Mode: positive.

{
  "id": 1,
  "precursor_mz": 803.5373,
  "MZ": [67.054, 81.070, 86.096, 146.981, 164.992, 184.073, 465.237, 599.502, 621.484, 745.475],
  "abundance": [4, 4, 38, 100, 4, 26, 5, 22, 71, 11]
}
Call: A weak lead: PC 36:5, C44H78NO8P, [M+Na]+. The selected precursor is its M+1 isotope peak. (p = 0.68). Retention time: 15.5 min. CE 27.5.

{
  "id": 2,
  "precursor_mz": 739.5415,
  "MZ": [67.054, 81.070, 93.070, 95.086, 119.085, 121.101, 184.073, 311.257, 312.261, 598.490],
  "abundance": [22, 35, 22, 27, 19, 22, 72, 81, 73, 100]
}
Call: Small ions: 121.101 C9H13+, 119.085 C9H11+, 95.086 C7H11+, 93.070 C7H9+, 81.070 C6H9+, 67.054 C5H7+. The spectrum may be mixed. Retention time: 15.5 min. CE 27.5.

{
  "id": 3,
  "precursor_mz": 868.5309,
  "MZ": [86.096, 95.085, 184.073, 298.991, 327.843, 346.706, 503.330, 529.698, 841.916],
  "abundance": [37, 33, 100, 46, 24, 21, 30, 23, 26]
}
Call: Tentative composition C46H79NO12P+. (p = 0.72). Retention time: 15.5 min. CE 27.5.
Assigned peaks: 86.096: C5H12N+; 95.085: C7H11+
Ranked candidates for C46H78NO12P [M+H]+: CCCCCC(O)C=CC1C(O)CC(=O)C1CC=CCCCC(=O)OC(COC(=O)CCCCCCCCc1oc(CCC)c(C)c1C)COP(=O)([O-])OCC[N+](C)(C)C 0.11; CCCCCC(O)C=CC1C(O)CC(=O)C1CC=CCCCC(=O)OCC(COP(=O)([O-])OCC[N+](C)(C)C)OC(=O)CCCCCCCCc1oc(CCC)c(C)c1C 0.07; other 0.82

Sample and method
MS platform: Thermo Q Exactive Orbitrap
Sample: run type: pooled QC; method: positive mode; material: Heart; chromatography: Reversed phase; Imtakt Cadenza CD-C18 (150 x 2.1mm, 3um); treatment: Control Diet; sample source: Heart
Title: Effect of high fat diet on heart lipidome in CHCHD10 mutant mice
